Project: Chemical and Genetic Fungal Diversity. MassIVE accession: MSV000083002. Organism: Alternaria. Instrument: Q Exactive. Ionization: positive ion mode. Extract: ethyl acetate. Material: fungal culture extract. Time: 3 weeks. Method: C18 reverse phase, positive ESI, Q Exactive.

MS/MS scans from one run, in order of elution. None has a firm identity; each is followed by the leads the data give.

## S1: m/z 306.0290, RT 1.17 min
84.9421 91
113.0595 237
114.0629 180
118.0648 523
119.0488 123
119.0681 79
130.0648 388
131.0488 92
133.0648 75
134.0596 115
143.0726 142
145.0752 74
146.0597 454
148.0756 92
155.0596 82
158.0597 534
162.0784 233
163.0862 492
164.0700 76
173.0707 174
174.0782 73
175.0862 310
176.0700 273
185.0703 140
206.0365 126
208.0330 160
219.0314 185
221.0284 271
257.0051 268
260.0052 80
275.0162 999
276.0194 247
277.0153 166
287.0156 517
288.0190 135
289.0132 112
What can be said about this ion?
Fragments with one fitting formula: 130.0648 C9H8N+, 118.0648 C8H8N+, 113.0595 C6H9O2+. No confident formula. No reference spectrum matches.

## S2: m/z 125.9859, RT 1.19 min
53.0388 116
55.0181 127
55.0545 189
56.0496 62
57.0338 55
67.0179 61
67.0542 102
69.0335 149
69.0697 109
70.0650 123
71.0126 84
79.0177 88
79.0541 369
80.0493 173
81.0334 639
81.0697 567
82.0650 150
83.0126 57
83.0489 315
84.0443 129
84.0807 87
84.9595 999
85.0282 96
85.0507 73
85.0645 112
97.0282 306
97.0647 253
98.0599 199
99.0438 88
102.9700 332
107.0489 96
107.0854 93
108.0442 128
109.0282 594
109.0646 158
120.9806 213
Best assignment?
Fragments with one fitting formula: 79.0177 C5H3O+. No confident formula. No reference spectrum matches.

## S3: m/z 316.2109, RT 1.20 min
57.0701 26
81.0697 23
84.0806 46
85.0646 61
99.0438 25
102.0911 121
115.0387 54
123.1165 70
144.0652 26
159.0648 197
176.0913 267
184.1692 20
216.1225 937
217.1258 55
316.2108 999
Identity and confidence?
Tentatively COC(=O)CCC(=O)OCCN1C(C)(C)CC(O)CC1(C)C (C16H29NO5, [M+H]+).
Candidates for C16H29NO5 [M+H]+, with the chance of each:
0.66 COC(=O)CCC(=O)OCCN1C(C)(C)CC(O)CC1(C)C
0.06 C=C(CC(=O)OC)OOCCN1C(C)(C)CC(O)CC1(C)C
0.03 COC(=O)CCC(=O)OCCN1C(C)(C)CCC(O)C1(C)C
0.25 none of these
Peak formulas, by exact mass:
84.0806 = C5H10N+
85.0646 = C5H9O+
102.0911 = C5H12NO+
115.0387 = C5H7O3+
123.1165 = C9H15+
159.0648 = C7H11O4+
176.0913 = C7H14NO4+
216.1225 = C10H18NO4+
316.2108 = C16H30NO5+ precursor

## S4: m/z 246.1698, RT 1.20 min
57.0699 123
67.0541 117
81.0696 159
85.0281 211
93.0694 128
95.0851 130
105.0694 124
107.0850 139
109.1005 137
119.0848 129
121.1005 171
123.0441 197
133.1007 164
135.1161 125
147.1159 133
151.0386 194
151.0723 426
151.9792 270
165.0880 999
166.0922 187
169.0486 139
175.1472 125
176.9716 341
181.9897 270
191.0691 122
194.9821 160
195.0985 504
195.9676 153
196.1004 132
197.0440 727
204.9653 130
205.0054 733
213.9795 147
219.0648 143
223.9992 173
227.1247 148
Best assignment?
Tentative composition C12H24NO4+. This scan alone may not settle the call. Much of the strong signal is not assigned to this ion.

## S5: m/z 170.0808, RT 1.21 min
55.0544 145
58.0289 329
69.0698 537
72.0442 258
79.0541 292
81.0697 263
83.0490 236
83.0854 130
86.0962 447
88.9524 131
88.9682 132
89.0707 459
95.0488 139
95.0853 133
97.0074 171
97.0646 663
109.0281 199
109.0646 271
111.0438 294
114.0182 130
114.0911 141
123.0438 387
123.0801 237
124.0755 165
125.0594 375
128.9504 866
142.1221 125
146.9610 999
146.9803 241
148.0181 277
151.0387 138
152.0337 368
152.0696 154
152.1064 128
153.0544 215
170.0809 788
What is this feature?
Composition C8H12NO3+; not identified further.
Peak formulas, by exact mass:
55.0544 = C4H7+
58.0289 = C2H4NO+
69.0698 = C5H9+
72.0442 = C3H6NO+ (C5H6O2 lost)
79.0541 = C6H7+ (C2H5NO3 lost)
81.0697 = C6H9+ (C2H3NO3 lost)
83.0490 = C5H7O+ (C3H5NO2 lost)
83.0854 = C6H11+ (C2HNO3 lost)
86.0962 = C5H12N+ (C3O3 lost)
95.0488 = C6H7O+ (C2H5NO2 lost)
95.0853 = C7H11+ (CHNO3 lost)
97.0646 = C6H9O+ (C2H3NO2 lost)
109.0281 = C6H5O2+ (C2H7NO lost)
109.0646 = C7H9O+ (CH3NO2 lost)
111.0438 = C6H7O2+ (C2H5NO lost)
114.0182 = C4H4NO3+ (C4H8 lost)
114.0911 = C6H12NO+ (C2O2 lost)
123.0438 = C7H7O2+ (CH5NO lost)
124.0755 = C7H10NO+ (CH2O2 lost)
125.0594 = C7H9O2+ (CH3NO lost)
152.0696 = C8H10NO2+ (H2O lost)
153.0544 = C8H9O3+ (NH3 lost)
170.0809 = C8H12NO3+ precursor

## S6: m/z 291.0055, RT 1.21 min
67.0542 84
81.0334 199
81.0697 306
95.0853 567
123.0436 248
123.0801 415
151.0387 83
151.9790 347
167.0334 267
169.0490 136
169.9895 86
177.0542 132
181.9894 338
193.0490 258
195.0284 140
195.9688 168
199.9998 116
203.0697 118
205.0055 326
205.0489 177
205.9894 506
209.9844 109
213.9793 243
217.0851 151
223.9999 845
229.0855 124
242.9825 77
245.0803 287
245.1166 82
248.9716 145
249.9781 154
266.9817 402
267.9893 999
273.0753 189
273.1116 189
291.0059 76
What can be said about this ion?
Probably not a sample metabolite as such: iron adduct ion, FeC11H11N2O4+. This scan alone may not settle the call.

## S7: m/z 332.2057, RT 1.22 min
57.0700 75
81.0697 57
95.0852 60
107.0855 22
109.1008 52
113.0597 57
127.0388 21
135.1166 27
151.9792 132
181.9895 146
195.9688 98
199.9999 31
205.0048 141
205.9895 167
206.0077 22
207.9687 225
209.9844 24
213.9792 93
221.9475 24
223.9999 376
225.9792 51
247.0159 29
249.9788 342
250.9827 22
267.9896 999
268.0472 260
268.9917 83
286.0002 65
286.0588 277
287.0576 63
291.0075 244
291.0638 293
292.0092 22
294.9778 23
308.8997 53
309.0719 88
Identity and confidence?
Tentative composition C16H30NO6+. This scan alone may not settle the call. Much of the strong signal is not assigned to this ion.

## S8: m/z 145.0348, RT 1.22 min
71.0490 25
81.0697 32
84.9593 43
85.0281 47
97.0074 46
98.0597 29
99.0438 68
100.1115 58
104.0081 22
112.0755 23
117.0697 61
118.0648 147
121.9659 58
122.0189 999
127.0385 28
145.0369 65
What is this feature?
Fragments with one fitting formula: 99.0438 C5H7O2+. No confident formula. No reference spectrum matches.
